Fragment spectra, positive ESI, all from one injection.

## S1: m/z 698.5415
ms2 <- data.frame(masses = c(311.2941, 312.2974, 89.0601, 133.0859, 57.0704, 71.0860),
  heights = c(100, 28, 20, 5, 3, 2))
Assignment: Low-mass fragments fit 133.0859 C6H13O3+, 89.0601 C4H9O2+. Often a marker: 89.0601 (polyethylene glycol unit); isomers are possible. No confident formula. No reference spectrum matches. Retention time: 498 s.

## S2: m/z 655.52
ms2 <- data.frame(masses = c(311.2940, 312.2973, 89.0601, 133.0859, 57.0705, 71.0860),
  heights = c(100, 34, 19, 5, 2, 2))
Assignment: Low-mass fragments fit 133.0859 C6H13O3+, 89.0601 C4H9O2+. Often a marker: 89.0601 (polyethylene glycol unit); isomers are possible. No confident formula. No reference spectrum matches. Retention time: 499 s.

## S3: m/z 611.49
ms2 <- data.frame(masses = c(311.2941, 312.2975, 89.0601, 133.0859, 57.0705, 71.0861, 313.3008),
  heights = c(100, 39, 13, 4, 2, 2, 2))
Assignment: Tentative composition C32H68NO9+. The selected precursor is its M+1 isotope peak. Retention time: 499 s.

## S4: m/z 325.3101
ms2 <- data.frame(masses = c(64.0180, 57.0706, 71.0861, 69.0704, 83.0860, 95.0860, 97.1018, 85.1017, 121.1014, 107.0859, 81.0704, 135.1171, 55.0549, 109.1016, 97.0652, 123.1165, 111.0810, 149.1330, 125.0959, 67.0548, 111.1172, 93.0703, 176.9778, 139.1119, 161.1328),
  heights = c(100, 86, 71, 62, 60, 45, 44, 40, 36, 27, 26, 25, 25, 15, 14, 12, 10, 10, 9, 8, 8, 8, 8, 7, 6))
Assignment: Low-mass fragments fit 139.1119 C9H15O+, 125.0959 C8H13O+, 123.1165 C9H15+, 111.1172 C8H15+, 111.0810 C7H11O+, 109.1016 C8H13+, 107.0859 C8H11+, 97.1018 C7H13+, 97.0652 C6H9O+, 95.0860 C7H11+, 93.0703 C7H9+, 85.1017 C6H13+, 83.0860 C6H11+, 81.0704 C6H9+, 71.0861 C5H11+, 69.0704 C5H9+, 67.0548 C5H7+, 64.0180 C4H2N+. No confident formula. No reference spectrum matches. Retention time: 501 s.

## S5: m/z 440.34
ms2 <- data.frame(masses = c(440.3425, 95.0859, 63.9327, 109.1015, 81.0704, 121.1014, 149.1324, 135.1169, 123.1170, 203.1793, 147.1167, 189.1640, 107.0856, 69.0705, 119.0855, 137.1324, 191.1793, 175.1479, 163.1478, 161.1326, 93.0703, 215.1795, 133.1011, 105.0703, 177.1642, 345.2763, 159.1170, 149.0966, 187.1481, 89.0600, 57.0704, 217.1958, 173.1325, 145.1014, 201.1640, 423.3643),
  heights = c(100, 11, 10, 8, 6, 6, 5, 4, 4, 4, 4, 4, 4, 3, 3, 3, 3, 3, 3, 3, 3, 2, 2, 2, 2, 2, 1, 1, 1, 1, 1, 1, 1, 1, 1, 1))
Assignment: Low-mass fragments fit 173.1325 C13H17+, 163.1478 C12H19+, 161.1326 C12H17+, 159.1170 C12H15+, 149.1324 C11H17+, 149.0966 C10H13O+, 147.1167 C11H15+, 145.1014 C11H13+, 137.1324 C10H17+, 135.1169 C10H15+, 133.1011 C10H13+, 123.1170 C9H15+, 119.0855 C9H11+, 109.1015 C8H13+, 107.0856 C8H11+, 105.0703 C8H9+, 95.0859 C7H11+, 93.0703 C7H9+, 89.0600 C4H9O2+, 81.0704 C6H9+, 69.0705 C5H9+, 57.0704 C4H9+. No confident formula. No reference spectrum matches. Retention time: 501 s.

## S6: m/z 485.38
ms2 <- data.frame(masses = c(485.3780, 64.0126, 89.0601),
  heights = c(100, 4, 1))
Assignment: Tentative composition C32H51O3+. The selected precursor is its M+2 isotope peak. Retention time: 501 s.

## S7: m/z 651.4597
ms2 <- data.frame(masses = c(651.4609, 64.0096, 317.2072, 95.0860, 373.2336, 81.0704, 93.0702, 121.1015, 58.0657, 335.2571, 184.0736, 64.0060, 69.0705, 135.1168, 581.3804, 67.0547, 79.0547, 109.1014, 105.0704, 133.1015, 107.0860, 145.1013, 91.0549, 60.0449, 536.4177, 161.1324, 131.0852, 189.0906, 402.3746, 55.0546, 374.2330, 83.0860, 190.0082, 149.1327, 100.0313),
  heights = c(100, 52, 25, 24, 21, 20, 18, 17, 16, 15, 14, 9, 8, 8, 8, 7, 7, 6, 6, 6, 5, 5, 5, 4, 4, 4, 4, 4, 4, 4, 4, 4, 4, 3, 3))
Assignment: Low-mass fragments fit 161.1324 C12H17+, 149.1327 C11H17+, 145.1013 C11H13+, 135.1168 C10H15+, 133.1015 C10H13+, 131.0852 C10H11+, 109.1014 C8H13+, 107.0860 C8H11+, 105.0704 C8H9+, 95.0860 C7H11+, 93.0702 C7H9+, 91.0549 C7H7+, 83.0860 C6H11+, 81.0704 C6H9+, 79.0547 C6H7+, 69.0705 C5H9+, 67.0547 C5H7+, 60.0449 C2H6NO+, 58.0657 C3H8N+, 55.0546 C4H7+. No confident formula. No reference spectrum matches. Retention time: 502 s.

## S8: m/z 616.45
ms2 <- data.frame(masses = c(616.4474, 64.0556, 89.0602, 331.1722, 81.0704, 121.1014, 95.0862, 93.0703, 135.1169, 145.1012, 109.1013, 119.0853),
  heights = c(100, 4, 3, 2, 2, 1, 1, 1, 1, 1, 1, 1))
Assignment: Low-mass fragments fit 145.1012 C11H13+, 135.1169 C10H15+, 119.0853 C9H11+, 109.1013 C8H13+, 95.0862 C7H11+, 93.0703 C7H9+, 89.0602 C4H9O2+, 81.0704 C6H9+. Often a marker: 89.0602 (polyethylene glycol unit); isomers are possible. No confident formula. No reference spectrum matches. Retention time: 502 s.

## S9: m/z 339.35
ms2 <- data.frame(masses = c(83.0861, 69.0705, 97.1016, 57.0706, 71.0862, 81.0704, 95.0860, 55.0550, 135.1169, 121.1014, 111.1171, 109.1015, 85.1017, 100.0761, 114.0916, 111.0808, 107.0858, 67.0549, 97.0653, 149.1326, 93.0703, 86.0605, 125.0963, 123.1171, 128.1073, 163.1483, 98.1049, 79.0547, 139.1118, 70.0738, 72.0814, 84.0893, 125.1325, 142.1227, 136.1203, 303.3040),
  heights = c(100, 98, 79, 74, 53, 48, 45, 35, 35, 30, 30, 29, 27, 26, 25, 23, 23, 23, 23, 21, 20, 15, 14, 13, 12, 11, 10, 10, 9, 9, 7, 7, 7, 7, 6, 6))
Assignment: Low-mass fragments fit 139.1118 C9H15O+, 135.1169 C10H15+, 128.1073 C7H14NO+, 125.1325 C9H17+, 125.0963 C8H13O+, 123.1171 C9H15+, 114.0916 C6H12NO+, 111.1171 C8H15+, 111.0808 C7H11O+, 109.1015 C8H13+, 107.0858 C8H11+, 100.0761 C5H10NO+, 97.1016 C7H13+, 97.0653 C6H9O+, 95.0860 C7H11+, 93.0703 C7H9+, 86.0605 C4H8NO+, 85.1017 C6H13+, 83.0861 C6H11+, 81.0704 C6H9+, 79.0547 C6H7+, 72.0814 C4H10N+, 71.0862 C5H11+, 69.0705 C5H9+, 67.0549 C5H7+. No confident formula. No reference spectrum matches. Retention time: 503 s.

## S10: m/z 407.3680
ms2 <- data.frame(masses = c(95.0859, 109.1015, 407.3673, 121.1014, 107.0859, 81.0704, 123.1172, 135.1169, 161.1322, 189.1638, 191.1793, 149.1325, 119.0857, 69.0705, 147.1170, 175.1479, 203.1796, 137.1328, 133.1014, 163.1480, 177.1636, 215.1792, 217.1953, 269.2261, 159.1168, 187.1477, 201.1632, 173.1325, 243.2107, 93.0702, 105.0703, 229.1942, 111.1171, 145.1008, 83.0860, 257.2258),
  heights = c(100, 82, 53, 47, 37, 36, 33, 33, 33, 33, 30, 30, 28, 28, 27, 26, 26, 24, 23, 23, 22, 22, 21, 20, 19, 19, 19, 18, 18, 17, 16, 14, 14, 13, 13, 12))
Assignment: Low-mass fragments fit 173.1325 C13H17+, 163.1480 C12H19+, 161.1322 C12H17+, 159.1168 C12H15+, 149.1325 C11H17+, 147.1170 C11H15+, 137.1328 C10H17+, 135.1169 C10H15+, 133.1014 C10H13+, 123.1172 C9H15+, 119.0857 C9H11+, 111.1171 C8H15+, 109.1015 C8H13+, 107.0859 C8H11+, 105.0703 C8H9+, 95.0859 C7H11+, 93.0702 C7H9+, 83.0860 C6H11+, 81.0704 C6H9+, 69.0705 C5H9+. No confident formula. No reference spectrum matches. Retention time: 504 s.

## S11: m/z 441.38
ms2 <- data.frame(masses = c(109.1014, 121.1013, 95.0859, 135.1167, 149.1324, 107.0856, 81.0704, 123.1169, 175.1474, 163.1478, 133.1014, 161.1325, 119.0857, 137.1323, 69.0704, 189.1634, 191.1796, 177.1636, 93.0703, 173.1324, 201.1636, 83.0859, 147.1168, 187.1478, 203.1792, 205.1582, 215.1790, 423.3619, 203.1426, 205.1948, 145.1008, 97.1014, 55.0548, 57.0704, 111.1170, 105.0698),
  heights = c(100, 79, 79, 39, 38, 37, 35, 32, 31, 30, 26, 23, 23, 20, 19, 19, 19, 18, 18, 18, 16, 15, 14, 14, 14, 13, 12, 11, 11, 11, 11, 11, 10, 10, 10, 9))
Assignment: Low-mass fragments fit 173.1324 C13H17+, 163.1478 C12H19+, 161.1325 C12H17+, 149.1324 C11H17+, 147.1168 C11H15+, 145.1008 C11H13+, 137.1323 C10H17+, 135.1167 C10H15+, 133.1014 C10H13+, 123.1169 C9H15+, 119.0857 C9H11+, 111.1170 C8H15+, 109.1014 C8H13+, 107.0856 C8H11+, 105.0698 C8H9+, 97.1014 C7H13+, 95.0859 C7H11+, 93.0703 C7H9+, 83.0859 C6H11+, 81.0704 C6H9+, 69.0704 C5H9+, 57.0704 C4H9+, 55.0548 C4H7+. No confident formula. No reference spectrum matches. Retention time: 505 s.

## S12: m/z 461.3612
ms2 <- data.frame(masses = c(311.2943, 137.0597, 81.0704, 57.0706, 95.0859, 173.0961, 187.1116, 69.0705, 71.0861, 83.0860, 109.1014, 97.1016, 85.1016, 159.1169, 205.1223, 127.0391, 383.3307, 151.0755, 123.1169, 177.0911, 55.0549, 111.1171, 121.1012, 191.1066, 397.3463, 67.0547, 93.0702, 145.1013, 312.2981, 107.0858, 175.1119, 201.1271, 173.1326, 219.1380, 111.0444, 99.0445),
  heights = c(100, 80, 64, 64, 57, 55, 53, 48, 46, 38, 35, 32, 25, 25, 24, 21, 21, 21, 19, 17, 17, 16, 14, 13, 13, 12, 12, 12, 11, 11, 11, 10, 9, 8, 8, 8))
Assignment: Low-mass fragments fit 173.1326 C13H17+, 159.1169 C12H15+, 145.1013 C11H13+, 127.0391 C6H7O3+, 123.1169 C9H15+, 111.1171 C8H15+, 111.0444 C6H7O2+, 109.1014 C8H13+, 107.0858 C8H11+, 99.0445 C5H7O2+, 97.1016 C7H13+, 95.0859 C7H11+, 93.0702 C7H9+, 85.1016 C6H13+, 83.0860 C6H11+, 81.0704 C6H9+, 71.0861 C5H11+, 69.0705 C5H9+, 67.0547 C5H7+. No confident formula. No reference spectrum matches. Retention time: 507 s.

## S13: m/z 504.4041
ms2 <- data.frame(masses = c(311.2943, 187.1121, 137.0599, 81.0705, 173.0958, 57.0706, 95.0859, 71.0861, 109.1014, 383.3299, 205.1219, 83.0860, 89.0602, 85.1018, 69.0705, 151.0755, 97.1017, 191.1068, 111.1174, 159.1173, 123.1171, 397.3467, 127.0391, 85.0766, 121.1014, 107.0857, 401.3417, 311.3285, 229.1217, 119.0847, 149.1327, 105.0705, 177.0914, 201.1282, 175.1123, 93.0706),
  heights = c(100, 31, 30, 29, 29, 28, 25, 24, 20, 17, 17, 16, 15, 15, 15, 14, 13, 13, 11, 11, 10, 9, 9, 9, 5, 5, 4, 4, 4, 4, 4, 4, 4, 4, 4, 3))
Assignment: Low-mass fragments fit 159.1173 C12H15+, 127.0391 C6H7O3+, 123.1171 C9H15+, 111.1174 C8H15+, 109.1014 C8H13+, 97.1017 C7H13+, 95.0859 C7H11+, 89.0602 C4H9O2+, 85.1018 C6H13+, 85.0766 C4H9N2+, 83.0860 C6H11+, 81.0705 C6H9+, 71.0861 C5H11+, 69.0705 C5H9+. Often a marker: 89.0602 (polyethylene glycol unit); isomers are possible. No confident formula. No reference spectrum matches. Retention time: 507 s.

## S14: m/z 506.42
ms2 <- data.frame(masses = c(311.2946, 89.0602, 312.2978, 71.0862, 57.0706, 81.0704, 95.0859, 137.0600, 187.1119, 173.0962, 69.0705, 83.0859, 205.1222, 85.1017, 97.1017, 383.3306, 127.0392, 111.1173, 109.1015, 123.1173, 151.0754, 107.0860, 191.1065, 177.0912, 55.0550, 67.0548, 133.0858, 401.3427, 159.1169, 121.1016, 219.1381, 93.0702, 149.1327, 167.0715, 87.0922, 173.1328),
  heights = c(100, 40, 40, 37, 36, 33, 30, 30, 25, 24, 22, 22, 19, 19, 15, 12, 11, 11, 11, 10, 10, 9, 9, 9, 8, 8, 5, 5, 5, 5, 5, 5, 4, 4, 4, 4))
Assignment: Low-mass fragments fit 137.0600 C8H9O2+, 133.0858 C6H13O3+, 127.0392 C6H7O3+, 123.1173 C9H15+, 111.1173 C8H15+, 109.1015 C8H13+, 107.0860 C8H11+, 97.1017 C7H13+, 95.0859 C7H11+, 89.0602 C4H9O2+, 85.1017 C6H13+, 83.0859 C6H11+, 81.0704 C6H9+, 71.0862 C5H11+, 69.0705 C5H9+, 67.0548 C5H7+. Often a marker: 89.0602 (polyethylene glycol unit); isomers are possible. No confident formula. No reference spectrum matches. Retention time: 507 s.

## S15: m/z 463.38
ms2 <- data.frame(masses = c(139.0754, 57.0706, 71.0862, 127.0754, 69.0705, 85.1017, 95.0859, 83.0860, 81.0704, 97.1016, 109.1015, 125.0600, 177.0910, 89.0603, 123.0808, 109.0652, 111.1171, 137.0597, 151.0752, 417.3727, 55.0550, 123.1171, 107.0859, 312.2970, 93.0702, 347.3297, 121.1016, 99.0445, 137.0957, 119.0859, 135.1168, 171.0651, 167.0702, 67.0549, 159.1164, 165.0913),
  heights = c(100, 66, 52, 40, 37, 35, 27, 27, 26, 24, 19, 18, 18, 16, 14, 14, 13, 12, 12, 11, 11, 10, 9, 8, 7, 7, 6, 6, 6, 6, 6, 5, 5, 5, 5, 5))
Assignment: Low-mass fragments fit 135.1168 C10H15+, 127.0754 C7H11O2+, 125.0600 C7H9O2+, 123.1171 C9H15+, 123.0808 C8H11O+, 119.0859 C9H11+, 111.1171 C8H15+, 109.1015 C8H13+, 109.0652 C7H9O+, 107.0859 C8H11+, 99.0445 C5H7O2+, 97.1016 C7H13+, 95.0859 C7H11+, 93.0702 C7H9+, 89.0603 C4H9O2+, 85.1017 C6H13+, 83.0860 C6H11+, 81.0704 C6H9+, 71.0862 C5H11+, 69.0705 C5H9+, 67.0549 C5H7+. Often a marker: 89.0603 (polyethylene glycol unit); isomers are possible. No confident formula. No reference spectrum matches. Retention time: 507 s.

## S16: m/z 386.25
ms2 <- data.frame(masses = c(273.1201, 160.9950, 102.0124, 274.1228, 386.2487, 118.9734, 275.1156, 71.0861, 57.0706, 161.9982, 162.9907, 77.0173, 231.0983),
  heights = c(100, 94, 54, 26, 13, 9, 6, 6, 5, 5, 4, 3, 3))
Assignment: Tentative composition C19H37N4S2+. The selected precursor is its M+1 isotope peak. Retention time: 508 s.

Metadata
Source: Euphorbiaceae
Instrument: Q-Exactive Plus
Preparation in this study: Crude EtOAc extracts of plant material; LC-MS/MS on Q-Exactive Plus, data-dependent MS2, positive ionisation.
Setting: New Caledonia
Extract: ethyl acetate
Material: plant crude extract
Method: Q-Exactive Plus, ddMS2, positive mode
Data set: New Caledonian Euphorbiaceae part2
